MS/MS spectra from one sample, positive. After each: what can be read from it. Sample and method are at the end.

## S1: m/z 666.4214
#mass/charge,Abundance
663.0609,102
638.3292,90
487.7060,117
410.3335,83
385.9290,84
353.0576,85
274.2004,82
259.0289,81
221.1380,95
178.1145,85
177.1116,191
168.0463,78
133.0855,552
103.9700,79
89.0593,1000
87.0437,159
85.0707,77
C29H64NO15+; most likely C29H60O15 as [M+NH4]+. No structure assigned. Likely class: Organooxygen compounds. The spectrum may be mixed. Eluted at 4.5 min. CE 35.
Assigned peaks: 87.0437 C4H7O2+; 89.0593 C4H9O2+; 133.0855 C6H13O3+; 177.1116 C8H17O4+; 221.1380 C10H21O5+; 259.0289 C6H11O11+; 274.2004 C14H28NO4+
Chance of each structure for C29H60O15 [M+NH4]+: COCCOCCOCCOCCOCCOCCOCCOCCOCCOCCOCCOCCOCCOCCO: 0.16; OCCOCCOCCOCCOCCOCCOCCCOCCOCCOCCOCCOCCOCCOCCO (in silico): 0.06; none of these: 0.78

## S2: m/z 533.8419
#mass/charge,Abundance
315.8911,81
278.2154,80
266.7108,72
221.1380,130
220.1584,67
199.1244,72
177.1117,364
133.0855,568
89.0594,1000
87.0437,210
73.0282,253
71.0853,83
Formula: undetermined. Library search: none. The spectrum may be mixed. Eluted at 4.6 min. CE 35.

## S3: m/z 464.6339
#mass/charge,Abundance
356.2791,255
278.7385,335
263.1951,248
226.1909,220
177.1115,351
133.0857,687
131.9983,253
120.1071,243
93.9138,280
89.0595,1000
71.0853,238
Formula: undetermined. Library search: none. The spectrum may be mixed. Eluted at 4.7 min. CE 35.

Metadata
Instrument: Obitrap ID-X Tribrid
Method: HILIC, positive ESI, metabolomics
Run type: blank
Title: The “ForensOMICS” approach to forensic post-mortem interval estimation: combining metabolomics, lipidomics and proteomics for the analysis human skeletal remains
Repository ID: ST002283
